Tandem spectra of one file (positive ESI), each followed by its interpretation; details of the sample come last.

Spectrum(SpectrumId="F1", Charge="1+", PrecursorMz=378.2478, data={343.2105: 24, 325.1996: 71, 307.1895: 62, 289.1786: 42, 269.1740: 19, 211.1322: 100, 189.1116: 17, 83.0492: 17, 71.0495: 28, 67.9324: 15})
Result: Neutral losses: H2O + NH3 to 343.2105. Ion formula probably C18H36NO7+. Retention time: 412 s.

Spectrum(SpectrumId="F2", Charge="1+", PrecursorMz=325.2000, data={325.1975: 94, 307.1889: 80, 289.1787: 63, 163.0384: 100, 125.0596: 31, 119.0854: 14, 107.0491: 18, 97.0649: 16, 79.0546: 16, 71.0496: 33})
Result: Neutral losses: H2O to 307.1889, 2 H2O to 289.1787. By mass alone: 125.0596 C7H9O2+, 107.0491 C7H7O+, 97.0649 C6H9O+. Retention time: 413 s.

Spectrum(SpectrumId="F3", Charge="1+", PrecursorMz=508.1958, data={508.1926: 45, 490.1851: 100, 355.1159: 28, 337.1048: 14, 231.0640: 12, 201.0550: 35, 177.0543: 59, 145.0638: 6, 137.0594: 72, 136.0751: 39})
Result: Neutral losses: H2O to 490.1851. Assigned ions: 490.1851 C28H28NO7+, 177.0543 C10H9O3+, 137.0594 C8H9O2+, 136.0751 C8H10NO+. Ion formula probably C28H30NO8+. Retention time: 426 s.

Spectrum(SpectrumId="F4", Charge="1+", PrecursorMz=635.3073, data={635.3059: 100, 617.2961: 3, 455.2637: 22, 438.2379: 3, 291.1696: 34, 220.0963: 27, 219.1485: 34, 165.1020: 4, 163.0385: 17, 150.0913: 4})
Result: Neutral losses: H2O to 617.2961. By mass alone: 165.1020 C9H13N2O+, 150.0913 C9H12NO+. Tentative formulas, best first: C34H43N4O8+ 0.08. Retention time: 430 s.

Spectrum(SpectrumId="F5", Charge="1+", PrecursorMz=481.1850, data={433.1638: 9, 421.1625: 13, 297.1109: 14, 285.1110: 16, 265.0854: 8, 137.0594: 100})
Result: Main product ions: 285.1110 C17H17O4+, 137.0594 C8H9O2+. Ion formula probably C27H29O8+. Retention time: 444 s.

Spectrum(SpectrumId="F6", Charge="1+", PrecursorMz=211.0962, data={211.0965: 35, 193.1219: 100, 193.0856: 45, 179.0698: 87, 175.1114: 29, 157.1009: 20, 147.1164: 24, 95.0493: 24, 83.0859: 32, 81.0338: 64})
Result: Neutral losses: H2O to 193.0856, CH4O to 179.0698. Ion formula probably C11H15O4+. This spectrum alone may not be enough to confirm it. Retention time: 464 s.

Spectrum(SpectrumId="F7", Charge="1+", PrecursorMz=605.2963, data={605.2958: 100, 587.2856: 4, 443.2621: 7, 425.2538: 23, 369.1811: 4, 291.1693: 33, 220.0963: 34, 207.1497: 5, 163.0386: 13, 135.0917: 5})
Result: Neutral losses: H2O to 587.2856. Ion formula probably C33H41N4O7+. Retention time: 473 s.

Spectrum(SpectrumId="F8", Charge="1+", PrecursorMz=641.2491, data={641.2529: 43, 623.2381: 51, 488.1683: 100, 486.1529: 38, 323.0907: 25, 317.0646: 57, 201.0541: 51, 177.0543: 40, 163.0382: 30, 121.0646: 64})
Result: Neutral losses: H2O to 623.2381. Ion formula probably C36H37N2O9+. Retention time: 497 s.

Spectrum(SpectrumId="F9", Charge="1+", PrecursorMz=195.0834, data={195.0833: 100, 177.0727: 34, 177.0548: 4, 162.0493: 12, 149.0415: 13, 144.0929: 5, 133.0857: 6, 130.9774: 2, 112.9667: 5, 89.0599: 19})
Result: Neutral losses: H2O to 177.0727, C2H6O to 149.0415. Ion formula probably C11H15OS+. This spectrum alone may not be enough to confirm it. Retention time: 543 s.

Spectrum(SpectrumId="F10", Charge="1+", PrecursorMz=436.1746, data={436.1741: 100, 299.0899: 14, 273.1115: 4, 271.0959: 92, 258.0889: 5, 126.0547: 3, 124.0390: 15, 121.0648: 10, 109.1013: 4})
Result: Peaks explained: 271.0959 C16H15O4+, 124.0390 C6H6NO2+, 121.0648 C8H9O+, 109.1013 C8H13+. C25H26NO6+; most likely C25H25NO6 as [M+H]+. No structure assigned. Retention time: 567 s.
Structure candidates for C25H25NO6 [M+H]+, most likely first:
COc1cc(C=C(C(=O)NCCc2ccc(O)cc2)c2ccc(O)c(OC)c2)ccc1O (in silico), p=0.13
none of these, p=0.87

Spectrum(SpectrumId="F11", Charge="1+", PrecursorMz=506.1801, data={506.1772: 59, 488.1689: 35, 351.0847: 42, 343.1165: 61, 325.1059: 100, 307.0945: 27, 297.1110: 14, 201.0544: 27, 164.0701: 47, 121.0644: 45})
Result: Neutral losses: H2O to 488.1689. By mass alone: 121.0644 C8H9O+. Retention time: 575 s.

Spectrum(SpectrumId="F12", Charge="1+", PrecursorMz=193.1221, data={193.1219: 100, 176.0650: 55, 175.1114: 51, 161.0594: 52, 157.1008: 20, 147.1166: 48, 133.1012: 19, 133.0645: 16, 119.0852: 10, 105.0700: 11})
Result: Neutral losses: H2O to 175.1114, 2 H2O to 157.1008, CH2O2 to 147.1166, C2H4O2 to 133.1012. Composition C12H17O2+; not identified further. Retention time: 585 s.
Structure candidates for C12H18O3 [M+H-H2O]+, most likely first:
Jasmonic acid, CCC=CCC1C(=O)CCC1CC(=O)O, p=0.14
none of these, p=0.86

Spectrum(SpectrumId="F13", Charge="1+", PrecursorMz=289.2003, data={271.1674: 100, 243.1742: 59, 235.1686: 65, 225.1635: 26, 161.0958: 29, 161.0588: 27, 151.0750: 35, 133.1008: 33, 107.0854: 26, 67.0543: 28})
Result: Neutral losses: 3 H2O to 235.1686. Composition C15H29O5+; not identified further. This ion alone may not settle the call. Retention time: 595 s.

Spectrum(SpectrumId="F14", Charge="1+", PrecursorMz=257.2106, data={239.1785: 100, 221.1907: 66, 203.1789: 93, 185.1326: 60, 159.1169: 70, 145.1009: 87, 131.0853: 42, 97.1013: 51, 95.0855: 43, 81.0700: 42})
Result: Neutral losses: 2 H2O to 221.1907, 3 H2O to 203.1789. Peaks explained: 203.1789 C15H23+, 159.1169 C12H15+. Ion formula probably C15H29O3+. Retention time: 603 s.

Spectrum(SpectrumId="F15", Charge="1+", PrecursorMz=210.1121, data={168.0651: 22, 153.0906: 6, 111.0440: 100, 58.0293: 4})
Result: Neutral losses: C3H6 to 168.0651. Likely Propoxur, CNC(=O)Oc1ccccc1OC(C)C (C11H15NO3, [M+H]+). Retention time: 609 s.
Structure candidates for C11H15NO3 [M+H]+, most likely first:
Propoxur, CNC(=O)Oc1ccccc1OC(C)C, p=0.82
none of these, p=0.18

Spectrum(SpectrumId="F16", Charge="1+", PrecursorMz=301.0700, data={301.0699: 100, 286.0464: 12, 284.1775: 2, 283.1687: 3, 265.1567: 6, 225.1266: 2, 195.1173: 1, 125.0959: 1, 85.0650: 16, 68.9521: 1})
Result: Composition C16H13O6+; not identified further. Retention time: 615 s.

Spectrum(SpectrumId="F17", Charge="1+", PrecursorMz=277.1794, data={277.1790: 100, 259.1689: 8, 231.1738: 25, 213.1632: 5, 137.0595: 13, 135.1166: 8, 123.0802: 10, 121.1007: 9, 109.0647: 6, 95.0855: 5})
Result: Neutral losses: H2O to 259.1689, CH2O2 to 231.1738, CH2O2 + H2O to 213.1632. [M+H]+ of C17H24O3; best candidate, uncertain: 13-Keto-8(14)-Podocarpen-18-oic acid, CC1(C(=O)O)CCCC2(C)C3CCC(=O)C=C3CCC12. Retention time: 657 s.
Structure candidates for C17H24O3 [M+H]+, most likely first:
13-Keto-8(14)-Podocarpen-18-oic acid, CC1(C(=O)O)CCCC2(C)C3CCC(=O)C=C3CCC12, p=0.56
CC1(C(=O)O)CCC2C(CCC3=CC(=O)CCC32C)C1, p=0.04
CC(C)=C1CC(C)(C(=O)O)C23CCCC12CC(=O)CC3, p=0.03
none of these, p=0.37

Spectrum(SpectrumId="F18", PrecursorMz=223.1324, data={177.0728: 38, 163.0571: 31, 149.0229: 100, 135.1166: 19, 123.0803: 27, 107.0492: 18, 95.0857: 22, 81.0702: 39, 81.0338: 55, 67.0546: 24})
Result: C13H19O3+; most likely C13H18O3 as [M+H]+. No structure assigned. Retention time: 658 s.

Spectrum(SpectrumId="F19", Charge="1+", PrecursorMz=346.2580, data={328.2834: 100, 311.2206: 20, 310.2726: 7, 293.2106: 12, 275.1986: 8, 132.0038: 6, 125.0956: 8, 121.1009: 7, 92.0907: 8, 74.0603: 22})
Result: Neutral losses: H2O + NH3 to 311.2206. Ion formula probably C18H36NO5+. Retention time: 673 s.

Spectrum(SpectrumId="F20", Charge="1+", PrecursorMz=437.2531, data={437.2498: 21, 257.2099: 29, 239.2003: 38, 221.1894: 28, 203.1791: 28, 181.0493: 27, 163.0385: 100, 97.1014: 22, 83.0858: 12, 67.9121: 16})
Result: By mass alone: 97.1014 C7H13+, 83.0858 C6H11+. Tentative formulas, best first: C24H37O7+ 0.40. Retention time: 714 s.

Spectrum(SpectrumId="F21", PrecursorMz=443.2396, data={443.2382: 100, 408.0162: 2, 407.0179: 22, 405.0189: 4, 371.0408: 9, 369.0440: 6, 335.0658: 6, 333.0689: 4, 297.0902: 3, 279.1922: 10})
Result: Ion formula probably C24H36NaO6+. Retention time: 759 s.

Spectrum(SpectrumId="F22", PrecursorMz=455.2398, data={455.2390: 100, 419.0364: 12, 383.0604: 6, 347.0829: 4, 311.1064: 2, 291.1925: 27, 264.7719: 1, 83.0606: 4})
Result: C25H36NaO6+; most likely C25H36O6 as [M+Na]+. No structure assigned. Retention time: 761 s.

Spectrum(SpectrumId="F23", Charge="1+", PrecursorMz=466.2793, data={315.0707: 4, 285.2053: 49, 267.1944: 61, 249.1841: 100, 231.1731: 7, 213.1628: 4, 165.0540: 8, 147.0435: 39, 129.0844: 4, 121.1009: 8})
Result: C25H40NO7+; most likely C25H36O7 as [M+NH4]+. No structure assigned. Retention time: 790 s.

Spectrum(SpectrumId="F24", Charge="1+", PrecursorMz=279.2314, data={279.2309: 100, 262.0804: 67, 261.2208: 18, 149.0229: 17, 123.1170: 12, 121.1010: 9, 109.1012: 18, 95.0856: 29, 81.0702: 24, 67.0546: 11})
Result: Neutral losses: H2O to 261.2208. Fragment formulas: 95.0856 C7H11+, 81.0702 C6H9+. Composition C18H31O2+; not identified further. Retention time: 812 s.

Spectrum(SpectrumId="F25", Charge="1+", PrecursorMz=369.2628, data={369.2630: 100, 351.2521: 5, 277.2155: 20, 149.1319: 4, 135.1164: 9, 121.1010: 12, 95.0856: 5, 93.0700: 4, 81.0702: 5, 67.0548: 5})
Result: Neutral losses: H2O to 351.2521. Tentatively the lipid MG 18:2;O2 (C21H38O6, [M+H-H2O]+). Retention time: 844 s.

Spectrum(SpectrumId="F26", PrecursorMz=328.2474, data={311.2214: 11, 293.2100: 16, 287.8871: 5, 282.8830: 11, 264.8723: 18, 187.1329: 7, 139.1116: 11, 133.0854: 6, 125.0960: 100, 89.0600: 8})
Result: Neutral losses: NH3 to 311.2214, H2O + NH3 to 293.2100. Main product ions: 311.2214 C18H31O4+, 293.2100 C18H29O3+, 139.1116 C9H15O+, 125.0960 C8H13O+. Ion formula probably C18H34NO4+. Retention time: 859 s.

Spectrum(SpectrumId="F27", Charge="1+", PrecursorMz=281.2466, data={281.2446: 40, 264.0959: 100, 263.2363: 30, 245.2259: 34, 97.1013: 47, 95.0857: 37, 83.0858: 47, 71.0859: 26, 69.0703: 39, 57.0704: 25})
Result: Neutral losses: H2O to 263.2363, 2 H2O to 245.2259. Composition C18H33O2+; not identified further. Retention time: 870 s.

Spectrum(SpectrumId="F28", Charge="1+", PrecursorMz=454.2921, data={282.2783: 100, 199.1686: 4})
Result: C21H45NO7P+; most likely C21H44NO7P as [M+H]+. No structure assigned. Retention time: 887 s.
Structure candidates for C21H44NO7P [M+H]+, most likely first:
GPNAE 16:0, CCCCCCCCCCCCCCCC(=O)NCCOP(=O)(O)OCC(O)CO, p=0.38
none of these, p=0.62

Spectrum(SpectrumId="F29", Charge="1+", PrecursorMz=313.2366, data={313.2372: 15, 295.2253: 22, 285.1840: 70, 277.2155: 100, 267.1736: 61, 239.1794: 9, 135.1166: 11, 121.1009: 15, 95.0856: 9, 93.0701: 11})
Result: Neutral losses: H2O to 295.2253, 2 H2O to 277.2155. Fragment formulas: 277.2155 C18H29O2+, 121.1009 C9H13+. Composition C18H33O4+; not identified further. Retention time: 896 s.

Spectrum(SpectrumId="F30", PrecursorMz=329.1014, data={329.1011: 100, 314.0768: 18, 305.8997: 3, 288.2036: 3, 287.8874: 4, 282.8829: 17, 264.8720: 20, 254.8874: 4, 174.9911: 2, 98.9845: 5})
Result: Ion formula probably C18H17O6+. This spectrum alone may not be enough to confirm it. Retention time: 902 s.

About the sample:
Organism or sample type: Solanum
Instrument: Q Exactive Plus
Preparation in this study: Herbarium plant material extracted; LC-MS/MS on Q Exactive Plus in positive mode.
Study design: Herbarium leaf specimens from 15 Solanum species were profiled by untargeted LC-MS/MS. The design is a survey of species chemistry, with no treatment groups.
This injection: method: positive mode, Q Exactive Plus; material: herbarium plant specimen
Title: RFA Herbarium Solanum samples 2018
Repository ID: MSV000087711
